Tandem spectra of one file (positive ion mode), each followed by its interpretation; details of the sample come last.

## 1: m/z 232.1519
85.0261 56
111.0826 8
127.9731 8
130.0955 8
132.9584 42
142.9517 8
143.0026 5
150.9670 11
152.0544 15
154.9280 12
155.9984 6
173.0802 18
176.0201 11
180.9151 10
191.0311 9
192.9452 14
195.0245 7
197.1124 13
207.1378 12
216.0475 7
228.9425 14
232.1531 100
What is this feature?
The ion is C11H22NO4+. A better scan would help confirm this. Some main peaks are unassigned, so the spectrum may be mixed. It comes off at 2.3 min.

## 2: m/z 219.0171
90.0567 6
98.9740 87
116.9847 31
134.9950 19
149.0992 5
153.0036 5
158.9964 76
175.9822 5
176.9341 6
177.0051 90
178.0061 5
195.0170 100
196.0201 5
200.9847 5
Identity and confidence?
Likely metal adduct ion. It comes off at 2.2 min.

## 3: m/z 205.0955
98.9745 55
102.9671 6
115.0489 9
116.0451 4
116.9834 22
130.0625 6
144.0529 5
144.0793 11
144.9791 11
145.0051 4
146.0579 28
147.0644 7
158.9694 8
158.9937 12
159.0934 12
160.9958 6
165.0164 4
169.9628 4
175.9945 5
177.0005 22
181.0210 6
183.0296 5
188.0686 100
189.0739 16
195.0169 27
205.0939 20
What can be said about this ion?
Tentatively Tryptophan, NC(Cc1c[nH]c2ccccc12)C(=O)O (C11H12N2O2, [M+H]+). It comes off at 2.2 min.

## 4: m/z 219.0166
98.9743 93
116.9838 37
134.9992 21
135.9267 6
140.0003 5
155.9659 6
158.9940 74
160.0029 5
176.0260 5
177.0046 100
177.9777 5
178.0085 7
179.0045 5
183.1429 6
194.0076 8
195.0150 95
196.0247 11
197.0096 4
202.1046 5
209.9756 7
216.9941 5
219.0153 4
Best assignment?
Likely metal adduct ion. It comes off at 2.2 min.

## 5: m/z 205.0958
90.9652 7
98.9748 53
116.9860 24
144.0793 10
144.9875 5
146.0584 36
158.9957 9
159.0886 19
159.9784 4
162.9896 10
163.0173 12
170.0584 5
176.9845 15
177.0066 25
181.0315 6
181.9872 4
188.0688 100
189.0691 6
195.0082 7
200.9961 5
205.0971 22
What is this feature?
Tentatively Tryptophan, NC(Cc1c[nH]c2ccccc12)C(=O)O (C11H12N2O2, [M+H]+). It comes off at 2.2 min.

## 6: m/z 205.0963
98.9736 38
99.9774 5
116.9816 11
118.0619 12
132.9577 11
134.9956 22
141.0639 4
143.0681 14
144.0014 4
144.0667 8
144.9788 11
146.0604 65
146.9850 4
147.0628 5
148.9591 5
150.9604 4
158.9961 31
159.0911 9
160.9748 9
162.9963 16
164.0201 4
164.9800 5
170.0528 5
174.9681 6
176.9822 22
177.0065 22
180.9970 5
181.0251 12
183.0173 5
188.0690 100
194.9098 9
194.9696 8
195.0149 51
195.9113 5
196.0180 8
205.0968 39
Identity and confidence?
Likely formula C11H12N2O2 ([M+H]+, ion C11H13N2O2+). Some main peaks are unassigned, so the spectrum may be mixed. It comes off at 2.2 min.

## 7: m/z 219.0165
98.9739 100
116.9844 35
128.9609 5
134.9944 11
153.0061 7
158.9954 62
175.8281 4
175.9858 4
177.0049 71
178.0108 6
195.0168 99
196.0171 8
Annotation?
Likely metal adduct ion. It comes off at 2.3 min.

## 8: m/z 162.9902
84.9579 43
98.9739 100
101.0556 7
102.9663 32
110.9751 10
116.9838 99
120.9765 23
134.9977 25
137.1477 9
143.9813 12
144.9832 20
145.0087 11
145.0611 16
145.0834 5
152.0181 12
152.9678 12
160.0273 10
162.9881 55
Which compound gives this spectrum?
Likely inorganic or metal-containing ion. It comes off at 2.3 min.

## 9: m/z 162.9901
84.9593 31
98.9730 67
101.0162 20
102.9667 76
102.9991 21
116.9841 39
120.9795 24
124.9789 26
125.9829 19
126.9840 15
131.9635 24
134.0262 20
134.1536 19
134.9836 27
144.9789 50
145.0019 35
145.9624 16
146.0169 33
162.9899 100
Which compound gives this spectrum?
Likely inorganic or metal-containing ion. A better scan would help confirm this. It comes off at 2.4 min.

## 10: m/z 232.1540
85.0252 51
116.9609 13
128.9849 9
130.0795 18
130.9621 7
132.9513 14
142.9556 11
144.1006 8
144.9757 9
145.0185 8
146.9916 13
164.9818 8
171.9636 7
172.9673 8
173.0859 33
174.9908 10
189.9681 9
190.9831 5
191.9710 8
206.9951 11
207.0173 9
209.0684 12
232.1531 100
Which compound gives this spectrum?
Best ion formula, uncertain: C11H22NO4+. Some main peaks are unassigned, so the spectrum may be mixed. It comes off at 2.4 min.

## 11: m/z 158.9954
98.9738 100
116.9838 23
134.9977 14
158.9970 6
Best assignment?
Likely inorganic or metal-containing ion. It comes off at 2.4 min.

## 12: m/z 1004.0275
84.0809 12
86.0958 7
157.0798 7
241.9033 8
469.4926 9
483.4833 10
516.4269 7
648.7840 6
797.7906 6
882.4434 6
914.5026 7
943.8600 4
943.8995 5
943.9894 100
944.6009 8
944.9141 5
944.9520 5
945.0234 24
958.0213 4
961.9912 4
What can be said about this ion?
Unknown. It comes off at 2.3 min.

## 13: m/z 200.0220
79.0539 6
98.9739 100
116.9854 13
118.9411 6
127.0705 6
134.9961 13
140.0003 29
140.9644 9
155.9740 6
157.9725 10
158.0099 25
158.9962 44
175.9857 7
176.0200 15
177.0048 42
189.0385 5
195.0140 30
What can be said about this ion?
Likely calcium adduct ion: CaC6H10NO4+. It comes off at 2.2 min.

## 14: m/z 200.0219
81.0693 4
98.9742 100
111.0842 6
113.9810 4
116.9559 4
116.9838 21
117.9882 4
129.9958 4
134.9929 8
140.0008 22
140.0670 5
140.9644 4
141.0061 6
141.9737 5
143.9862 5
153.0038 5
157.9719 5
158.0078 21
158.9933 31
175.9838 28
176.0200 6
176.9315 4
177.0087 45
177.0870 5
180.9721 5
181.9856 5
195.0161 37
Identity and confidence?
Likely calcium adduct ion: CaC6H10NO4+. It comes off at 2.2 min.

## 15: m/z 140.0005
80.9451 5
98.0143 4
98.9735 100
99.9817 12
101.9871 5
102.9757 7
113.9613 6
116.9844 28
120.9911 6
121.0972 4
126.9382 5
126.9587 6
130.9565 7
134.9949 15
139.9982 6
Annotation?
Likely inorganic or metal-containing ion. It comes off at 2.4 min.

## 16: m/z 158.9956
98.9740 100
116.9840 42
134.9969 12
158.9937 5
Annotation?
Likely inorganic or metal-containing ion. It comes off at 2.3 min.

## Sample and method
Organism or sample type: Mus musculus
MS platform: Bruker impact HD (Q-TOF)
Study design: Untargeted metabolomics of maternal and fetal samples from mice at embryonic day 15.5 in a maternal immune stimulation (MIA) pregnancy model.
Time: embryonic day 15.5
Title: Maternal and fetal metabolites during MIA (mosue) E15.5
MassIVE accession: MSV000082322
